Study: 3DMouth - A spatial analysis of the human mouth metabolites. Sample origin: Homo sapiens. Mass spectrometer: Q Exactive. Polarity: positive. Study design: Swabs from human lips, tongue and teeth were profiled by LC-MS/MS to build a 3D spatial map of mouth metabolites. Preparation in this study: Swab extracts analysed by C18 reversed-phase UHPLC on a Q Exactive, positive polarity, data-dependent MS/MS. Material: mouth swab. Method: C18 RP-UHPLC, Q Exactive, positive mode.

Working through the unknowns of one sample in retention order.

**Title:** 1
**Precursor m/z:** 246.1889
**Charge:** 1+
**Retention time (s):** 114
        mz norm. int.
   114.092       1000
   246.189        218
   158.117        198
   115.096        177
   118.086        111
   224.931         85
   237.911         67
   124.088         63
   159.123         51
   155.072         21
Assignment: Ranked ion formulas (unconfirmed): C13H28NOS+ (29% of fragment height).

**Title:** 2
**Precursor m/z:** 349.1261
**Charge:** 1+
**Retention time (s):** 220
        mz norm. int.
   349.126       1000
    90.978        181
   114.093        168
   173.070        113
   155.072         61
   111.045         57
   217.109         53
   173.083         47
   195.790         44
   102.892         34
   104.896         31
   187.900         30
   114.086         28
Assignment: Small ions: 111.045 C6H7O2+.

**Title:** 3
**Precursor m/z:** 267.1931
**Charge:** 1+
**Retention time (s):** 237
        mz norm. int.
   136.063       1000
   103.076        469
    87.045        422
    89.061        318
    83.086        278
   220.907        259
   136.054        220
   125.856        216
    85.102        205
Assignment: Small ions: 103.076 C5H11O2+, 89.061 C4H9O2+, 87.045 C4H7O2+, 85.102 C6H13+, 83.086 C6H11+.

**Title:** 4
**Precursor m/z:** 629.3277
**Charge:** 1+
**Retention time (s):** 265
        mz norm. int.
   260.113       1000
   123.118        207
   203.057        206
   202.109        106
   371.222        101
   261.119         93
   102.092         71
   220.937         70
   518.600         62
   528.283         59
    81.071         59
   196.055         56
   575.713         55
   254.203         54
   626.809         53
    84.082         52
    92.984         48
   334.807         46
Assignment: Ion formula probably C30H49N2O12+. Confidence 0.70.
Peak formulas, by exact mass: 528.283: C26H42NO10+; 371.222: C23H31O4+; 260.113: C11H18NO6+; 203.057: C11H9NO3+•; 123.118: C9H15+; 102.092: C5H12NO+; 81.071: C6H9+

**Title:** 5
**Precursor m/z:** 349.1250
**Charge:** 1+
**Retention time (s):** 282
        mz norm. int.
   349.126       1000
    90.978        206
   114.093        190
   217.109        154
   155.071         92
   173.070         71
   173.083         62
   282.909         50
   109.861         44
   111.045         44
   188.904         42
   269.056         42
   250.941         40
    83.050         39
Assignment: Small ions: 111.045 C6H7O2+, 83.050 C5H7O+.

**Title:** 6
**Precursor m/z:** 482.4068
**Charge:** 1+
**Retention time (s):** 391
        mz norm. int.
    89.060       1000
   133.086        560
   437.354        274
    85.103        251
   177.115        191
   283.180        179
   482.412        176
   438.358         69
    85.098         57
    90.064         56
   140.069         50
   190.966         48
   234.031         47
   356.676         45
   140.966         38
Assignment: C25H56NO7+; most likely C25H52O7 as [M+NH4]+. No structure assigned. Class: Organooxygen compounds. A better scan would help confirm this. Confidence 0.87.
Possible structures for C25H52O7 [M+NH4]+ (probability): CCCCCCCCCCCCCOCCOCCOCCOCCOCCOCCO: 25%; CCCCCCCCCCCC(C)OCCOCCOCCOCCOCCOCCO (in silico): 5%; other: 70%

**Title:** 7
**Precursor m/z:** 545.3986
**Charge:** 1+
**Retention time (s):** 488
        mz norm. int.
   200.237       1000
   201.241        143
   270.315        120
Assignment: Ion formula probably C32H53N2O5+. A better scan would help confirm this.

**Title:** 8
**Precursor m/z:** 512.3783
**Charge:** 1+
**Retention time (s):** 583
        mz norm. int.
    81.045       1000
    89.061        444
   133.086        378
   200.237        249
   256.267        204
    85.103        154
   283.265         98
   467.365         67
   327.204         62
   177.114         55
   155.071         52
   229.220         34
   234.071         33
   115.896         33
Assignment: Small ions: 81.045 C4H5N2+.

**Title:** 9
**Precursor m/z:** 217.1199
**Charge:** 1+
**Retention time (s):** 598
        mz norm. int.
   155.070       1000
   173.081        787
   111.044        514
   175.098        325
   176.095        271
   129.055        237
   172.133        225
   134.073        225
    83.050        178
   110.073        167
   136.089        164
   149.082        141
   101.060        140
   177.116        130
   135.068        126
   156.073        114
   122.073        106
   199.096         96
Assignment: Ion formula probably C10H13N6+. The call may need more than this one scan. Much of the strong signal is not assigned to this ion.

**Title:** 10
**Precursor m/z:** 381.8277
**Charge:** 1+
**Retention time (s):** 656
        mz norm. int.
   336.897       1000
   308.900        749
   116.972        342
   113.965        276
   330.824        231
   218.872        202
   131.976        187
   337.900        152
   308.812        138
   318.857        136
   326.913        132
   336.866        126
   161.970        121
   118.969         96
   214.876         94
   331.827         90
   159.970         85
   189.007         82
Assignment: Reads as inorganic or metal-containing ion. Confidence 0.80.
